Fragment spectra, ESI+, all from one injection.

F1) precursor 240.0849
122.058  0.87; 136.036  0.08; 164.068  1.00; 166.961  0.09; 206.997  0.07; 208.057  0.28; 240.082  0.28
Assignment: Neutral losses: CH4O to 208.057. Ranked ion formulas (unconfirmed): C9H15NNaO5+ (score 0.11, explains 71%). Observed at 1.6 min.

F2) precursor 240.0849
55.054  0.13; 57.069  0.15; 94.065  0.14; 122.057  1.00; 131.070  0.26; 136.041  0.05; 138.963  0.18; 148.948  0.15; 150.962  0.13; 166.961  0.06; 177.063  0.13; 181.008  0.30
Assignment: Fragments with one fitting formula: 94.065 C6H8N+, 57.069 C4H9+, 55.054 C4H7+. Ranked ion formulas (unconfirmed): C9H15NNaO5+ (score 0.10, explains 60%). Observed at 1.6 min.

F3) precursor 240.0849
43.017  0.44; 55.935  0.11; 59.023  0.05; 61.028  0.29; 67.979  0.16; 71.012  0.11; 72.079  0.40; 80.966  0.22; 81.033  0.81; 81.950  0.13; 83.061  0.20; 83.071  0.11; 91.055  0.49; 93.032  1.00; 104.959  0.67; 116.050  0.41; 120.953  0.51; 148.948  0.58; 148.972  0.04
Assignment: Fragments with one fitting formula: 116.050 C8H6N+, 83.061 C4H7N2+, 71.012 C3H3O2+, 61.028 C2H5O2+, 43.017 C2H3O+. Observed at 1.6 min.

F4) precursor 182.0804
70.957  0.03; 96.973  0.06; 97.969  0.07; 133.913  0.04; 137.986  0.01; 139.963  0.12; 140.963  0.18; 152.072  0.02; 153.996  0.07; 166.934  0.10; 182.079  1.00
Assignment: Best ion formula, uncertain: C7H13NNaO3+. This ion alone may not settle the call. Observed at 1.6 min.

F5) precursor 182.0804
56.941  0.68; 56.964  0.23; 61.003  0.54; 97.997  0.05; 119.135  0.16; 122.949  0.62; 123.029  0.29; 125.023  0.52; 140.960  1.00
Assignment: Best ion formula, uncertain: C7H13NNaO3+. This ion alone may not settle the call. Much of the strong signal is not assigned to this ion. Observed at 1.6 min.

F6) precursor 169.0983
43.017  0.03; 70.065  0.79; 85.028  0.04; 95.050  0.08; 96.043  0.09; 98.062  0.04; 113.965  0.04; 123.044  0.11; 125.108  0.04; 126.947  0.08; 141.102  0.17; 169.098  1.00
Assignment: Neutral losses: CO to 141.102. Ranked ion formulas (unconfirmed): C8H13N2O2+ (score 0.64, explains 70%). If right, neutral C8H12N2O2, [M+H]+. Assuming C8H13N2O2+: fragment formulas: 141.102 C7H13N2O+, 123.044 C7H7O2+, 96.043 C5H6NO+, 95.050 C6H7O+, 85.028 C4H5O2+, 70.065 C4H8N+. Observed at 1.6 min.

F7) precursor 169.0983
44.049  0.43 C2H6N+ (C6H7NO2 lost); 70.065  1.00 C4H8N+ (C4H5NO2 lost); 96.043  0.06 C5H6NO+ (C3H7NO lost); 97.076  0.06 C5H9N2+ (C3H4O2 lost); 102.044  0.12
Assignment: [M+H]+ of C8H12N2O2; best candidate, uncertain: Cyclo(-Ala-Pro), CC1N=C(O)C2CCCN2C1=O. Likely class: Carboxylic acids and derivatives. Observed at 1.6 min.
Candidates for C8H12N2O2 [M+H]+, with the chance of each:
  0.64 Cyclo(-Ala-Pro), CC1N=C(O)C2CCCN2C1=O
  0.36 other

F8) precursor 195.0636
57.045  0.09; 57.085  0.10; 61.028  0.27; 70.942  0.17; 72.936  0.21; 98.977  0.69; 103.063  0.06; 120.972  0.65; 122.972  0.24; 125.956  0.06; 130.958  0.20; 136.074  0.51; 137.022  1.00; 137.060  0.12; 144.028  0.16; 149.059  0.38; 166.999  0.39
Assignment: Best ion formula, uncertain: C8H12NaO4+. This scan alone may not settle the call. Much of the strong signal is not assigned to this ion. Observed at 1.7 min.

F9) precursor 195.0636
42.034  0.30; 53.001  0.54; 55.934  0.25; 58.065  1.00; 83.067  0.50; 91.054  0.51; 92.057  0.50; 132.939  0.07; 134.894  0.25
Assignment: Best ion formula, uncertain: C8H12NaO4+. This scan alone may not settle the call. Much of the strong signal is not assigned to this ion. Observed at 1.7 min.

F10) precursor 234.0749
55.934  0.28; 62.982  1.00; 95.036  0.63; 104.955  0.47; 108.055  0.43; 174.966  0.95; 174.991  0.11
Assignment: Composition C10H13NNaO4+; not identified further. This ion alone may not settle the call. Much of the strong signal is not assigned to this ion. Observed at 1.7 min.

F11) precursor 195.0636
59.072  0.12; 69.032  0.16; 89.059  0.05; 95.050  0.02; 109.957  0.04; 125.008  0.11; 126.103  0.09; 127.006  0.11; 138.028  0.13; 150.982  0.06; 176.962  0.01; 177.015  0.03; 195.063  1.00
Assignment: Best ion formula, uncertain: C8H12NaO4+. This scan alone may not settle the call. Observed at 1.7 min.

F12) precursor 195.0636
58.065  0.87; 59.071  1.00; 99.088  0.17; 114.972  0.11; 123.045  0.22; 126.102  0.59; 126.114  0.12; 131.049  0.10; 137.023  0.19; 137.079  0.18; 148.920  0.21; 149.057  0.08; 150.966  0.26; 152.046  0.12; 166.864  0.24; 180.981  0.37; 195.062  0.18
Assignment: Best ion formula, uncertain: C8H12NaO4+. This scan alone may not settle the call. Much of the strong signal is not assigned to this ion. Observed at 1.7 min.

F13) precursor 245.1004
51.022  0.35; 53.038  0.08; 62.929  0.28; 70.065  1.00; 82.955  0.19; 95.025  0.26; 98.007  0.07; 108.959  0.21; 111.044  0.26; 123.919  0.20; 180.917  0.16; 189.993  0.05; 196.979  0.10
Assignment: Fragments with one fitting formula: 70.065 C4H8N+, 53.038 C4H5+. Observed at 1.7 min.

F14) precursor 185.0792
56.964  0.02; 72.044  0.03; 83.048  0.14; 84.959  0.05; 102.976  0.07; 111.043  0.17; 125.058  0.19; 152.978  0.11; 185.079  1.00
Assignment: Neutral losses: C2H4O2 to 125.058. Observed at 1.7 min.

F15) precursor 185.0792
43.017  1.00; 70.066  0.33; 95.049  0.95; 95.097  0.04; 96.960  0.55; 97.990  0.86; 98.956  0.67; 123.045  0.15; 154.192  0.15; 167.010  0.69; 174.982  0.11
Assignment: Fragments with one fitting formula: 43.017 C2H3O+. Observed at 1.7 min.

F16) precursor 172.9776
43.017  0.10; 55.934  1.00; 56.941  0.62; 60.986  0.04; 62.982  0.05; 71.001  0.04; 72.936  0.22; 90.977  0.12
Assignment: Likely inorganic or metal-containing ion. Observed at 1.7 min.

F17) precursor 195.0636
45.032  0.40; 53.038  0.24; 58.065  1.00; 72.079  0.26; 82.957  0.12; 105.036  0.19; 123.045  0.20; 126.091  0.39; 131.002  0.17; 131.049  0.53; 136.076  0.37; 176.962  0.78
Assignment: Best ion formula, uncertain: C8H12NaO4+. This scan alone may not settle the call. Much of the strong signal is not assigned to this ion. Observed at 1.7 min.

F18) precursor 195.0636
41.039  0.19 C3H5+ (C5H7NaO4 lost); 43.017  0.15 C2H3O+ (C6H9NaO3 lost); 44.050  0.55; 58.065  0.44; 91.053  0.43 C7H7+ (CH5NaO4 lost); 105.069  1.00; 136.077  0.32
Assignment: Best ion formula, uncertain: C8H12NaO4+. This scan alone may not settle the call. Observed at 1.7 min.
Candidates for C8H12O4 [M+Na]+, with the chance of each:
  0.19 1,4-Cyclohexanedicarboxylic acid, O=C(O)C1CCC(C(=O)O)CC1
  0.81 other

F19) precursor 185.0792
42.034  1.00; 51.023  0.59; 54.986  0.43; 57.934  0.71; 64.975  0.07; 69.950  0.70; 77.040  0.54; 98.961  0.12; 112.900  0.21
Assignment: Fragments with one fitting formula: 51.023 C4H3+, 42.034 C2H4N+. Observed at 1.7 min.

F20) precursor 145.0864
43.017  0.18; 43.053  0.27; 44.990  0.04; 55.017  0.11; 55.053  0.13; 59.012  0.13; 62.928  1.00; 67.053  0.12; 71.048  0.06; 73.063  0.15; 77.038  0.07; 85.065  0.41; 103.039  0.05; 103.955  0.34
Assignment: Ion C7H13O3+, likely [M+H]+ of C7H12O3; structure open. Much of the strong signal is not assigned to this ion. Observed at 1.7 min.

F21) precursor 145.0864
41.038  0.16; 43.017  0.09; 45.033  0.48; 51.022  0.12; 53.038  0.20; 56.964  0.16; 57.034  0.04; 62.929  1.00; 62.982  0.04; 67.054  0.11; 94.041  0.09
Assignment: Ion C7H13O3+, likely [M+H]+ of C7H12O3; structure open. Much of the strong signal is not assigned to this ion. Observed at 1.7 min.

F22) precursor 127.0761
40.031  0.38; 43.017  1.00 C2H3O+ (C5H8O lost); 45.032  0.46; 51.022  0.45 C4H3+ (C3H8O2 lost); 55.017  0.36 C3H3O+ (C4H8O lost); 56.941  0.26; 57.934  0.45; 67.053  0.79 C5H7+ (C2H4O2 lost); 68.997  0.54 C3HO2+ (C4H10 lost)
Assignment: Ion C7H11O2+, likely [M+H]+ of C7H10O2; structure open. Observed at 1.7 min.
Candidates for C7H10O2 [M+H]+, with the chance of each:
  0.26 3-methoxycyclohex-2-en-1-one, COC1=CC(=O)CCC1
  0.05 4-methoxycyclohex-3-en-1-one, COC1=CCC(=O)CC1
  0.05 3-methoxy-4-methylcyclopent-2-en-1-one, COC1=CC(=O)CC1C
  0.04 3-methoxy-2-methylcyclopent-2-en-1-one, COC1=C(C)C(=O)CC1
  0.04 Methyl sorbate, CC=CC=CC(=O)OC
  0.56 other

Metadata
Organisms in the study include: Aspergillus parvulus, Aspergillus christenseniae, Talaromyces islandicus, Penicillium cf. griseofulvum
Mass spectrometer: 6545 Q-TOF LC/MS
Title: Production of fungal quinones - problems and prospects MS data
